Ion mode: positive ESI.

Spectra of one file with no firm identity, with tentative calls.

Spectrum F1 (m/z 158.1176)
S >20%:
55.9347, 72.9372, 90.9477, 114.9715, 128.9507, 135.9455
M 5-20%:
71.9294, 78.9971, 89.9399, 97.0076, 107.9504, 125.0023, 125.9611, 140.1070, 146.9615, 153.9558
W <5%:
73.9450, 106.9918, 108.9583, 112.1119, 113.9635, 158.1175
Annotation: Best ion formula, uncertain: C8H16NO2+. This spectrum alone may not be enough to confirm it. Some main peaks are unassigned, so the spectrum may be mixed.

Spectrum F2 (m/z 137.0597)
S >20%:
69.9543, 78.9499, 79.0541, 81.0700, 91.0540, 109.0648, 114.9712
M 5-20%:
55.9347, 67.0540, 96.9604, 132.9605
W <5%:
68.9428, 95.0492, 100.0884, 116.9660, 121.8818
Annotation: Composition C8H9O2+; not identified further. Some main peaks are unassigned, so the spectrum may be mixed.

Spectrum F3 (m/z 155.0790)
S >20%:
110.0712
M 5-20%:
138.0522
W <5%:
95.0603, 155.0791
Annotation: Best ion formula, uncertain: C5H12N2NaO2+.

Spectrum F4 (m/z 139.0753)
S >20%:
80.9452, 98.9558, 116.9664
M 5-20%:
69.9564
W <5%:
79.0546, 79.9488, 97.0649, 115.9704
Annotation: Ion C8H11O2+, likely [M+H]+ of C8H10O2; structure open. Some main peaks are unassigned, so the spectrum may be mixed.

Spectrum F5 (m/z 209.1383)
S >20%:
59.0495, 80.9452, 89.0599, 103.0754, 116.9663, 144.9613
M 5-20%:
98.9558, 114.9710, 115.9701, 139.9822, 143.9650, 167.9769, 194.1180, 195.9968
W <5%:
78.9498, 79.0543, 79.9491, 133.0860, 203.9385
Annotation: Composition C9H21O5+; not identified further. Some main peaks are unassigned, so the spectrum may be mixed.

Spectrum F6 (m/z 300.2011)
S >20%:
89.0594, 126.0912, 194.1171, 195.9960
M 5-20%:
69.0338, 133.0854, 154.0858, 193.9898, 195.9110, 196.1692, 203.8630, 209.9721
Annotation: Best ion formula, uncertain: C12H30NO7+. This spectrum alone may not be enough to confirm it. Some main peaks are unassigned, so the spectrum may be mixed.

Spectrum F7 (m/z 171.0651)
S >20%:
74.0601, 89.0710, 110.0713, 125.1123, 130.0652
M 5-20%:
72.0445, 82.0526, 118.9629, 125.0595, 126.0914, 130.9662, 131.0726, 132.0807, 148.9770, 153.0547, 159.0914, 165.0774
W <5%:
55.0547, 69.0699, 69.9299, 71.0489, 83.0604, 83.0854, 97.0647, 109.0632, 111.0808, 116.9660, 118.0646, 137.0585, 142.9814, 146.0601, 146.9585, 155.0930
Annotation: Best ion formula, uncertain: C8H11O4+. Some main peaks are unassigned, so the spectrum may be mixed.

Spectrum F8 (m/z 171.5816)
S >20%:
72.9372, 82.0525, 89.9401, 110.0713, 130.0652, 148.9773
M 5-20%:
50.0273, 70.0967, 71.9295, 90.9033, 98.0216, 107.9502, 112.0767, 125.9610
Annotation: Unassigned.

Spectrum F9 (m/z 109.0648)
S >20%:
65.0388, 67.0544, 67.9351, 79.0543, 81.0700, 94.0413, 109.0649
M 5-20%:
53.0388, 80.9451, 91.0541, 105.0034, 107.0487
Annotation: Ion C7H9O+, likely [M+H]+ of C7H8O; structure open.
Ranked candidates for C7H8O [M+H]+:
Benzyl alcohol, OCc1ccccc1, p=11%
not listed, p=89%

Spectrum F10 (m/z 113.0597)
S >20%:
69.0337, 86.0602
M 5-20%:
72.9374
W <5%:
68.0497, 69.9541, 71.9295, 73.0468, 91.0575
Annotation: Composition C6H9O2+; not identified further. Some main peaks are unassigned, so the spectrum may be mixed.

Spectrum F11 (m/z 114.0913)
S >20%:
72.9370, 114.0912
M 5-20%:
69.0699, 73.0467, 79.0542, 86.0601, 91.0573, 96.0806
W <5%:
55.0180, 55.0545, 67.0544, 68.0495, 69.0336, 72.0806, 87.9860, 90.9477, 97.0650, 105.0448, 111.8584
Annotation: Ion C6H12NO+, likely [M+H]+ of C6H11NO; structure open.
Ranked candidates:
Caprolactam, OC1=NCCCCC1 as [M+H]+, p=37%
Leucine, CC(C)CC(N)C(=O)O as [M+H-H2O]+, p=5%
Aminocaproic acid, NCCCCCC(=O)O as [M+H-H2O]+, p=4%
not listed, p=54%

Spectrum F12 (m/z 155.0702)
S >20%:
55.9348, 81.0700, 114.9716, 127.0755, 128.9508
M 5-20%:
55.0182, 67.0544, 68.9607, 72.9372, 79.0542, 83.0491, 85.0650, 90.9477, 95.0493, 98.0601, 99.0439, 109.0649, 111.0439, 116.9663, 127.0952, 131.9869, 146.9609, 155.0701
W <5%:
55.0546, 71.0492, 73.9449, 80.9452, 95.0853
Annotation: Best ion formula, uncertain: C8H11O3+. Some main peaks are unassigned, so the spectrum may be mixed.

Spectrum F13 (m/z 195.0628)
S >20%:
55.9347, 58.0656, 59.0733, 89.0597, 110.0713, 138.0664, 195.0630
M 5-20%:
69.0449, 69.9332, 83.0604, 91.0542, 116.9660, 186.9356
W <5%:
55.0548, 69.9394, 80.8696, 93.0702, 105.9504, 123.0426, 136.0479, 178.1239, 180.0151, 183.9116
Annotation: By mass alone: 89.0597 C4H9O2+, 83.0604 C4H7N2+, 69.0449 C3H5N2+, 58.0656 C3H8N+. Possible markers: 89.0597 (polyethylene glycol unit).

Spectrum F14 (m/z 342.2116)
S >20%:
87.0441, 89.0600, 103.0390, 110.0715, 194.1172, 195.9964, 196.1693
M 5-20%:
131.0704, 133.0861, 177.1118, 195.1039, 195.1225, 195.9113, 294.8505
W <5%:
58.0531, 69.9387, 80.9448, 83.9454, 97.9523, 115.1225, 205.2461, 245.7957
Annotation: Tentative formulas, best first: C14H32NO8+ (score 0.45, explains 64%). By mass alone: 133.0861 C6H13O3+, 131.0704 C6H11O3+, 103.0390 C4H7O3+, 89.0600 C4H9O2+, 87.0441 C4H7O2+. Possible markers: 133.0861 (polyethylene glycol unit), 89.0600 (polyethylene glycol unit).

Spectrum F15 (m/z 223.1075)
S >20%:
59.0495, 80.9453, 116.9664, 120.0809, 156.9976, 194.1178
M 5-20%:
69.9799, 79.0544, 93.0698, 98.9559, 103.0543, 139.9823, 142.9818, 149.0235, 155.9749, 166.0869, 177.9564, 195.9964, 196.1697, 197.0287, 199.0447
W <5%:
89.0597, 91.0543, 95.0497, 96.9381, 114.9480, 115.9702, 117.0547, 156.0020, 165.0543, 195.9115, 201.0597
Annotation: Ion C11H15N2O3+, likely [M+H]+ of C11H14N2O3; structure open. Some main peaks are unassigned, so the spectrum may be mixed.

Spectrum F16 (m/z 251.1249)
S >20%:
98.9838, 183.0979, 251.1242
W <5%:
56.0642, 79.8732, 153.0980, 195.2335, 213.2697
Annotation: Best ion formula, uncertain: C12H20NaO4+.
